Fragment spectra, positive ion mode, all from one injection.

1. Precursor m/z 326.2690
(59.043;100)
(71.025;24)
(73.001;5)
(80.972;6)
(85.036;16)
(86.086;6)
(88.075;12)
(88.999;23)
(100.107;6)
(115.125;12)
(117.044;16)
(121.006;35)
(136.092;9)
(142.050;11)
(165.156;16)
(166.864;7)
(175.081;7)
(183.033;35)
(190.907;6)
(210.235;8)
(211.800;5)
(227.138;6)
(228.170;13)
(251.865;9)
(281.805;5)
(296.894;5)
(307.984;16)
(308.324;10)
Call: Unknown. Retention time: 3570 s.

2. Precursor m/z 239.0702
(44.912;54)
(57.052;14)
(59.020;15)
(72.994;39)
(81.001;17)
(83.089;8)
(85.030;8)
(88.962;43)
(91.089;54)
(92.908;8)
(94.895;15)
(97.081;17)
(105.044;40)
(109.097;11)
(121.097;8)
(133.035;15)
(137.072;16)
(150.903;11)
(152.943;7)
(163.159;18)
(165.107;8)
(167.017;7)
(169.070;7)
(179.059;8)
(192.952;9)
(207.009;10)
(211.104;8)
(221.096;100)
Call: Unassigned. Retention time: 3571 s.

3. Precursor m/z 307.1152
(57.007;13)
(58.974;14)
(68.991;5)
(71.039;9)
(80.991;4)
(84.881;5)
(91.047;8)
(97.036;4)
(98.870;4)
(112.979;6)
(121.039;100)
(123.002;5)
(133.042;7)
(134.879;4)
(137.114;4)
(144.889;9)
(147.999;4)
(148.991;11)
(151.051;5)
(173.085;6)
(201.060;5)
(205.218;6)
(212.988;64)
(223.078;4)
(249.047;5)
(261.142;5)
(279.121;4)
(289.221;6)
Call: Best ion formula, uncertain: C14H20NaO6+. This ion alone may not settle the call. Much of the strong signal is not assigned to this ion. Retention time: 3571 s.

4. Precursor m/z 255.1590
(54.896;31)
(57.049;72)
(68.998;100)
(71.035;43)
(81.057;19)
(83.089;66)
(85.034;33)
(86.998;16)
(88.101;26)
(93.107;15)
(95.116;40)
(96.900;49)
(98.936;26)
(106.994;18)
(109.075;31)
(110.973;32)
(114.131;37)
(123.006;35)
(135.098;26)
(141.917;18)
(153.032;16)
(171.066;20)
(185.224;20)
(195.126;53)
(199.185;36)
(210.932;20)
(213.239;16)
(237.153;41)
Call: Neutral losses: C6H10O5 to 93.107. Retention time: 3571 s.

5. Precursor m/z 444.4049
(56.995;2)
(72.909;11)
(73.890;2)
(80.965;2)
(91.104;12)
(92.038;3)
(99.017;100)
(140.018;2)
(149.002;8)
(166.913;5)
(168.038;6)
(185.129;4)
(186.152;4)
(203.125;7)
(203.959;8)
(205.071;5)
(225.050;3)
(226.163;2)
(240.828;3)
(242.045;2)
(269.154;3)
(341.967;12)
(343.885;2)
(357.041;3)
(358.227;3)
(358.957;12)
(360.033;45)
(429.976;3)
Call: Best ion formula, uncertain: C26H54NO4+. Much of the strong signal is not assigned to this ion. Retention time: 3571 s.

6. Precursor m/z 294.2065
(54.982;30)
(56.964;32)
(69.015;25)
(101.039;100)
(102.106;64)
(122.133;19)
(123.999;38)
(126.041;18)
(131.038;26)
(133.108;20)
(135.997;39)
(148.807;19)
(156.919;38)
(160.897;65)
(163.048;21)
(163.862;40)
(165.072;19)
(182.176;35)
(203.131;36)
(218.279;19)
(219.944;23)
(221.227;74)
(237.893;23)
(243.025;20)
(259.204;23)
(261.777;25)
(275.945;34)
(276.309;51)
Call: Best ion formula, uncertain: C17H28NO3+. Much of the strong signal is not assigned to this ion. Retention time: 3571 s.

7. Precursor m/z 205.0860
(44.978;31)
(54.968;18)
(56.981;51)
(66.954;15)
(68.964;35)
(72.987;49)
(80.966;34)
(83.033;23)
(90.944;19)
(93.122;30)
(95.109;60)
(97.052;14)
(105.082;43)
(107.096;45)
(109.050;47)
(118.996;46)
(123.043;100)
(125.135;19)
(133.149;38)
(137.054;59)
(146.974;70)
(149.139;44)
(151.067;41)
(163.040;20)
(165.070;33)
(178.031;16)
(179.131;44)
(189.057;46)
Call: Best ion formula, uncertain: C12H13O3+. Much of the strong signal is not assigned to this ion. Retention time: 3571 s.

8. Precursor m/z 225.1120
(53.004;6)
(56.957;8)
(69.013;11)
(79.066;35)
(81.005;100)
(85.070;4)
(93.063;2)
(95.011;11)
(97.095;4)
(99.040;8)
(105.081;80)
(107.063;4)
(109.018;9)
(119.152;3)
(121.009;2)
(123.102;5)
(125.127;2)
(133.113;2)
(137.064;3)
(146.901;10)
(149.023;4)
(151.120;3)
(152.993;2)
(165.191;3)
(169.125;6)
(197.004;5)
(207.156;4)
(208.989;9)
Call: Composition C12H17O4+; not identified further. This scan alone may not settle the call. Retention time: 3571 s.

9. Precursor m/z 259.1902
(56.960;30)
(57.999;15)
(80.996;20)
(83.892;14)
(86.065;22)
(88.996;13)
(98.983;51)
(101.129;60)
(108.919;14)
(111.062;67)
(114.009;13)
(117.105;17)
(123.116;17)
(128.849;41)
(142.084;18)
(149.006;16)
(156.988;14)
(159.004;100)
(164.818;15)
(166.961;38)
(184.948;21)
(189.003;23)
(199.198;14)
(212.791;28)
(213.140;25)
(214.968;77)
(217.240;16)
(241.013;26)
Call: Unassigned. Retention time: 3571 s.

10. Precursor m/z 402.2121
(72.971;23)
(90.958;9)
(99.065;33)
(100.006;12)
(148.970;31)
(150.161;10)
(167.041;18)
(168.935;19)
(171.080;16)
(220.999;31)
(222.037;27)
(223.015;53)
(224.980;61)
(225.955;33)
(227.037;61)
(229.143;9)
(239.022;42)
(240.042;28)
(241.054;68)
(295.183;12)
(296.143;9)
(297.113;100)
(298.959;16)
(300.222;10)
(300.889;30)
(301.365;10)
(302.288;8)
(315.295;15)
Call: Likely siloxane background ion. This scan alone may not settle the call. Estimated probability 0.93. Retention time: 3572 s.

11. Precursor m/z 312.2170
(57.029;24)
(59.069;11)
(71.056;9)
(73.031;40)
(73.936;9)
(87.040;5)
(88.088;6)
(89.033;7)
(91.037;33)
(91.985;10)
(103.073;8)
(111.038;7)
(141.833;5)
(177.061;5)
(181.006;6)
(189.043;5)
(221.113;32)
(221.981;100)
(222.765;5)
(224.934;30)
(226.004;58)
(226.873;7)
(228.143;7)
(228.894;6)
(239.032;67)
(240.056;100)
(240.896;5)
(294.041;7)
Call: Best ion formula, uncertain: C17H30NO4+. Much of the strong signal is not assigned to this ion. Retention time: 3572 s.

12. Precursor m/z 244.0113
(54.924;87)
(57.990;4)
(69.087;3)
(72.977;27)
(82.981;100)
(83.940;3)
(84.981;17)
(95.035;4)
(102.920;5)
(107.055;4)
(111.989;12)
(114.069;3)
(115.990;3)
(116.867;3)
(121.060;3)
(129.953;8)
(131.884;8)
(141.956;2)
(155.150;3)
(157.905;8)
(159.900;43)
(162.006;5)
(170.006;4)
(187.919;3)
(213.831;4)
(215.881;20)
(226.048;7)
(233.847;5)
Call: Likely inorganic or metal-containing ion. Estimated probability 0.65. Retention time: 3573 s.

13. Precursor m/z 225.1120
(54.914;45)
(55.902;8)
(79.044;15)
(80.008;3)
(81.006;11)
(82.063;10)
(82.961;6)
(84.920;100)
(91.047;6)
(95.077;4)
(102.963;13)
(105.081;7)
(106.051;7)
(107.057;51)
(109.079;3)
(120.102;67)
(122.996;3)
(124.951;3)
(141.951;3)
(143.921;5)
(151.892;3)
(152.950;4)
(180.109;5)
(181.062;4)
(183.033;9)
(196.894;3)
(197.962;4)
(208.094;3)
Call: Composition C12H17O4+; not identified further. This scan alone may not settle the call. Much of the strong signal is not assigned to this ion. Retention time: 3573 s.

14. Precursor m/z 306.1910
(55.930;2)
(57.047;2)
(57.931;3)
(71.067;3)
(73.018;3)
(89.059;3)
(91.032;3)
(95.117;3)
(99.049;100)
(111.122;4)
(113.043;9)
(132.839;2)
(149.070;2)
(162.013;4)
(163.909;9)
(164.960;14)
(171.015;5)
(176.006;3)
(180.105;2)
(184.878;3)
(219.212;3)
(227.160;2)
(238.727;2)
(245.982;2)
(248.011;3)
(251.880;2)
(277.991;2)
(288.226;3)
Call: Best ion formula, uncertain: C14H28NO6+. This scan alone may not settle the call. Much of the strong signal is not assigned to this ion. Retention time: 3573 s.

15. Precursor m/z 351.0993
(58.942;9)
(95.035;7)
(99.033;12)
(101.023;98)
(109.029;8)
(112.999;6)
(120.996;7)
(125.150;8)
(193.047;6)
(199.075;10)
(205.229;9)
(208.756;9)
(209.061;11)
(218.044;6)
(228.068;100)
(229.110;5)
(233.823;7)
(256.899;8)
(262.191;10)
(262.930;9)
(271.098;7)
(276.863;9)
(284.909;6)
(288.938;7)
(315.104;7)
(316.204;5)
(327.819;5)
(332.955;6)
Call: Unknown. Retention time: 3573 s.

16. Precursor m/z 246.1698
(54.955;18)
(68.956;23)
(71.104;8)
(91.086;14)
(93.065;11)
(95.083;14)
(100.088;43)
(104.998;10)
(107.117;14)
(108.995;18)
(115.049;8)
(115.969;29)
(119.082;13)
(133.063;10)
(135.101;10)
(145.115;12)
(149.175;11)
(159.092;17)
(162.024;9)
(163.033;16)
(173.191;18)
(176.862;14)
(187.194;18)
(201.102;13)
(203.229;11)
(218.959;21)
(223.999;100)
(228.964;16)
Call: Best ion formula, uncertain: C12H24NO4+. Much of the strong signal is not assigned to this ion. Retention time: 3573 s.

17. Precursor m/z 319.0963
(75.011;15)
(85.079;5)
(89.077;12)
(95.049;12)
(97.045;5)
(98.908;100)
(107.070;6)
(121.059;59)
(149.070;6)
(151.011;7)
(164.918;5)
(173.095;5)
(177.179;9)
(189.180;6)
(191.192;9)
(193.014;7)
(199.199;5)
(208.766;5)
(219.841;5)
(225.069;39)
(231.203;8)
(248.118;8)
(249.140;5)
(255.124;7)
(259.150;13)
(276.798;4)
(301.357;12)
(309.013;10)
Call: Unknown. Retention time: 3573 s.

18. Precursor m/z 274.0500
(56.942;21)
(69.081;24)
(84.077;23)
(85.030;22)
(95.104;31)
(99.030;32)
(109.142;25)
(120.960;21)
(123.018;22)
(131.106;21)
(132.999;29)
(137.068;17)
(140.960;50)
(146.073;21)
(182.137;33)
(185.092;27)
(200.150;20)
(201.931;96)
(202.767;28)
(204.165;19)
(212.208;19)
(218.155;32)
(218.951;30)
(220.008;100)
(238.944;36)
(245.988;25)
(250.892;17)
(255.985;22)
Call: No annotation. Retention time: 3573 s.

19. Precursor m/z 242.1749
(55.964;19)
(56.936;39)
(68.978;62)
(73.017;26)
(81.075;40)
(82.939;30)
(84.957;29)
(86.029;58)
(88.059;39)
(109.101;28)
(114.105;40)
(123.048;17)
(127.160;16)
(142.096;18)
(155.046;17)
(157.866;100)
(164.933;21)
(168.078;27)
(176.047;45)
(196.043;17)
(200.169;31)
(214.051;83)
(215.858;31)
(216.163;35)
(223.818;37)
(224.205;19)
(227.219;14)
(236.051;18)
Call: Best ion formula, uncertain: C13H24NO3+. Much of the strong signal is not assigned to this ion. Retention time: 3574 s.

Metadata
Source: Homo sapiens
MS platform: Orbitrap Eclipse
Method: MS/MS in quadrupole linear ion trap
Material: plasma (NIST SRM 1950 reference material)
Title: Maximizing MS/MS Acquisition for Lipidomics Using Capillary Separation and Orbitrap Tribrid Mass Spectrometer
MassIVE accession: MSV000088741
